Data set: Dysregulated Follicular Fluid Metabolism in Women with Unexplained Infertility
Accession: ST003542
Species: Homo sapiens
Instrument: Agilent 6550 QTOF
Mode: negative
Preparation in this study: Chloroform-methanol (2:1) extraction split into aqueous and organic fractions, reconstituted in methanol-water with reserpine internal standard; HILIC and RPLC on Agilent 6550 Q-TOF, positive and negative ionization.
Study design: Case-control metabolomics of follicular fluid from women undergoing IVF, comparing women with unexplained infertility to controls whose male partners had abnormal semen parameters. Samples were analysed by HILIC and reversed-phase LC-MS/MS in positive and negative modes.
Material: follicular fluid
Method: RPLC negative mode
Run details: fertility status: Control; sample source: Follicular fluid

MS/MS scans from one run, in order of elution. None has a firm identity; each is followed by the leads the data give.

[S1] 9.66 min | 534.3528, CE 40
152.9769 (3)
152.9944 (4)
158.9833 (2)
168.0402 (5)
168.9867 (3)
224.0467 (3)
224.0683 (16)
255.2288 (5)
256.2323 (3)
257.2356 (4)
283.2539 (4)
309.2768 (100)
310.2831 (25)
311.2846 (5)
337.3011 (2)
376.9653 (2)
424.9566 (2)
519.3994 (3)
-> Best ion formula, uncertain: C27H53NO7P-. This ion alone may not settle the call.
Peak assignments: 309.2768 = C20H37O2-; 224.0683 = C7H15NO5P-

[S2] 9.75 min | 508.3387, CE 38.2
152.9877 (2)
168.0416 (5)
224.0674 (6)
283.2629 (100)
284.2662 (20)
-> Best ion formula, uncertain: C25H51NO7P-. This ion alone may not settle the call.
Peak assignments: 283.2629 = C18H35O2-; 224.0674 = C7H15NO5P-; 168.0416 = C4H11NO4P-

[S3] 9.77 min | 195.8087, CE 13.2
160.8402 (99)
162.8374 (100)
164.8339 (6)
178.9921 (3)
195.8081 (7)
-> Likely inorganic or metal-containing ion.
